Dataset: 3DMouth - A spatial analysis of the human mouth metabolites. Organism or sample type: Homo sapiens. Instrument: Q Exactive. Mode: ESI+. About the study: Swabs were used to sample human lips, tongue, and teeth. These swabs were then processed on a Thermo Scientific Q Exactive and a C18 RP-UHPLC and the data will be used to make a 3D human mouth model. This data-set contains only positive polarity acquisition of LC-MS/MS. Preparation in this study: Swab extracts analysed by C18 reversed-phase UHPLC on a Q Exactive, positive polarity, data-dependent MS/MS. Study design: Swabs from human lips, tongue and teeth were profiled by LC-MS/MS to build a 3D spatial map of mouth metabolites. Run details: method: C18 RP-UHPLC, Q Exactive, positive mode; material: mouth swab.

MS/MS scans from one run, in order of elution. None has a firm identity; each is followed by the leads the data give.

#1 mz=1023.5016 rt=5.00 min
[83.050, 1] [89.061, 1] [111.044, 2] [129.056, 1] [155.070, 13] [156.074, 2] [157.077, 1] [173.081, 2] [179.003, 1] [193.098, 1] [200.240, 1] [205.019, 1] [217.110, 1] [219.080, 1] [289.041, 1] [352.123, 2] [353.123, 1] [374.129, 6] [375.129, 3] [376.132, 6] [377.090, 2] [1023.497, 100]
Fragments with one fitting formula: 89.061 C4H9O2+, 83.050 C5H7O+.

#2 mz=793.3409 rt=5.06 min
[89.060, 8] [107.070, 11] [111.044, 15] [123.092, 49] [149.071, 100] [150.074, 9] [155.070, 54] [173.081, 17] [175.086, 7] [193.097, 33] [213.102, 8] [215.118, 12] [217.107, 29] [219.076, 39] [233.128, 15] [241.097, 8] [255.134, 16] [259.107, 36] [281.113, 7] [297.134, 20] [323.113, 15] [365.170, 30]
Fragments with one fitting formula: 123.092 C7H11N2+, 107.070 C4H11O3+, 89.060 C4H9O2+.

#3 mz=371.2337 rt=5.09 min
[95.086, 2] [108.057, 2] [121.065, 2] [123.081, 100][C8H11O+] [124.084, 14] [135.080, 2] [149.071, 4][C8H9N2O+] [155.070, 1] [175.051, 2] [175.086, 21][C10H11N2O+] [176.090, 3] [191.143, 2] [192.077, 30] [193.097, 55][C10H13N2O2+] [194.100, 7] [247.097, 2] [297.124, 3] [297.160, 3] [314.149, 9] [315.171, 42][C18H23N2O3+] [316.174, 11] [371.232, 23][C22H31N2O3+ (precursor)]
C22H31N2O3+; most likely C22H30N2O3 as [M+H]+. No structure assigned.

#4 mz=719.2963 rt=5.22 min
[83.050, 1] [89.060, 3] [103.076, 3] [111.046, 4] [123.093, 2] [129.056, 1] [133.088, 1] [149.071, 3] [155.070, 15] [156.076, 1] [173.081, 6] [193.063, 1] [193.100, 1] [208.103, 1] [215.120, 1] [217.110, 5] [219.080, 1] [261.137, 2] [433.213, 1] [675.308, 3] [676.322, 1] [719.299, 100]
Losses from the precursor: CO2 to 675.308. Fragments with one fitting formula: 123.093 C7H11N2+, 111.046 C6H7O2+, 89.060 C4H9O2+, 83.050 C5H7O+. Often a marker: 89.060 (polyethylene glycol unit); isomers are possible.

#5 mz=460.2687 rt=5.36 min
[83.050, 2] [107.086, 6][C8H11+] [111.044, 4][C6H7O2+] [119.086, 100][C9H11+] [120.089, 11] [123.080, 4] [127.075, 2] [129.055, 3] [135.080, 26][C9H11O+] [136.084, 3] [147.065, 2] [155.070, 17] [163.028, 4] [173.081, 3] [217.107, 3] [219.076, 5] [251.080, 9] [273.064, 6] [281.138, 3] [361.117, 4] [415.211, 4][C24H31O6+] [418.161, 3]
Ion formula probably C26H38NO6+. This scan alone may not settle the call.

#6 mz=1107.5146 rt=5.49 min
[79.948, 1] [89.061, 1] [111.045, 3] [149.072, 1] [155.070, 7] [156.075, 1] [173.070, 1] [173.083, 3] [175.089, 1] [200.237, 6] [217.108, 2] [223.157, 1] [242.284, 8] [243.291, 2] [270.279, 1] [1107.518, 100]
Fragments with one fitting formula: 111.045 C6H7O2+, 89.061 C4H9O2+.

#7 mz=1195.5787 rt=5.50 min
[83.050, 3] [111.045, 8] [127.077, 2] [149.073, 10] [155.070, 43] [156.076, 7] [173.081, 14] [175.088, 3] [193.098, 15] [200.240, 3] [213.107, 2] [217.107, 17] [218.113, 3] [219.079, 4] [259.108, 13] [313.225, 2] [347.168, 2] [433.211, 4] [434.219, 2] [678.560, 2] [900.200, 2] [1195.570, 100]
Fragments with one fitting formula: 127.077 C7H11O2+, 111.045 C6H7O2+, 83.050 C5H7O+.

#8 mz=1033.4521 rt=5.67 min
[83.050, 5][C5H7O+] [111.044, 18][C6H7O2+] [149.071, 24] [155.070, 100] [156.074, 8] [173.081, 27] [175.050, 6] [175.087, 9] [193.097, 27] [213.102, 5] [217.107, 29] [219.076, 40] [231.113, 6] [259.107, 23] [261.133, 8] [303.134, 8] [321.144, 6][C19H22NaO3+] [323.114, 7] [365.170, 11] [367.140, 5] [389.181, 8] [433.206, 7]
Ion formula probably C46H74NaO24+. This ion alone may not settle the call.

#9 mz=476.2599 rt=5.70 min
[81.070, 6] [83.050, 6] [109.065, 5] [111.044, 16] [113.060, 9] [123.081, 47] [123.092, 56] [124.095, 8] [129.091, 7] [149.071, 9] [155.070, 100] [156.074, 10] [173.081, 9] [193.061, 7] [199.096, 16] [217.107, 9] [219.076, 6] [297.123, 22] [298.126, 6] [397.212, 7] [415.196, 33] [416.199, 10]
Fragments with one fitting formula: 123.092 C7H11N2+, 81.070 C6H9+.

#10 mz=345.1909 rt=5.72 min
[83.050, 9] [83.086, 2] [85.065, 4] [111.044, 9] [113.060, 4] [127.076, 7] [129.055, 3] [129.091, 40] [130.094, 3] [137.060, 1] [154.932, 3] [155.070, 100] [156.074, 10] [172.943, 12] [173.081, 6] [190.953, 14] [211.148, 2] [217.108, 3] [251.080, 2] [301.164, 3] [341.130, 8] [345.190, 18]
Candidate ion formulas, none certain: C17H29O7+, score 0.33.

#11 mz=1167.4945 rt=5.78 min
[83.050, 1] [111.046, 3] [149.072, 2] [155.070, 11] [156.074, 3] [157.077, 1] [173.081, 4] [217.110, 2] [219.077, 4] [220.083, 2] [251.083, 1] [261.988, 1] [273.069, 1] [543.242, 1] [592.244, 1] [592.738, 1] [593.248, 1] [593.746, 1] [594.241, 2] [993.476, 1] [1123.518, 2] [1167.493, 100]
Fragments with one fitting formula: 111.046 C6H7O2+, 83.050 C5H7O+.

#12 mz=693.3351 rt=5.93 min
[83.050, 7][C5H7O+] [89.060, 4][C4H9O2+] [101.060, 3] [103.076, 8][C5H11O2+] [111.044, 17][C6H7O2+] [113.060, 2] [127.075, 5][C7H11O2+] [129.055, 5][C6H9O3+] [137.060, 2] [155.070, 100] [156.074, 9] [173.081, 25] [174.084, 2] [199.096, 3] [217.107, 22][C10H17O5+] [218.110, 3] [261.133, 7][C12H21O6+] [389.180, 4][C18H29O9+] [433.207, 4][C20H33O10+] [605.281, 2] [649.305, 2] [693.332, 5][C32H53O16+ (precursor)]
C32H53O16+; most likely C32H52O16 as [M+H]+. No structure assigned.

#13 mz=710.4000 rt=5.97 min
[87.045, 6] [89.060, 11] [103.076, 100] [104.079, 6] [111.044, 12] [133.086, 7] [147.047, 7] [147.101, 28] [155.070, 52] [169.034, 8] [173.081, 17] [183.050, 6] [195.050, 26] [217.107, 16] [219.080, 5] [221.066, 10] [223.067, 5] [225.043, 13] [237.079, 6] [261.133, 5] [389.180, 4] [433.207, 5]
Fragments with one fitting formula: 89.060 C4H9O2+, 87.045 C4H7O2+. Candidate ion formulas, none certain: C33H60NO15+, score 0.09.

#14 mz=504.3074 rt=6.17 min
[103.076, 4][C5H11O2+] [117.091, 3] [123.081, 100][C8H11O+] [124.084, 9] [155.070, 2] [163.112, 2] [175.050, 10][C9H7N2O2+] [193.061, 62][C9H9N2O3+] [194.064, 7] [233.092, 2] [297.123, 21] [298.126, 5] [315.133, 38][C17H19N2O4+] [316.137, 8] [353.185, 2] [355.164, 2] [371.196, 5][C21H27N2O4+] [411.227, 52][C24H31N2O4+] [412.231, 17] [413.235, 2] [447.346, 3] [487.280, 2]
C27H42N3O6+; most likely C27H38N2O6 as [M+NH4]+. No structure assigned.

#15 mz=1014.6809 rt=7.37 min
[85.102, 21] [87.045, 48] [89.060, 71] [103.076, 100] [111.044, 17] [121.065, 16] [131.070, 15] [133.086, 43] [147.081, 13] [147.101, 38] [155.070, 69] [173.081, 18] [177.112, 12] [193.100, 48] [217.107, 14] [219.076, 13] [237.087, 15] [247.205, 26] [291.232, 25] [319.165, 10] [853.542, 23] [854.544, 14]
Fragments with one fitting formula: 89.060 C4H9O2+, 87.045 C4H7O2+, 85.102 C6H13+. Often a marker: 89.060 (polyethylene glycol unit); isomers are possible.
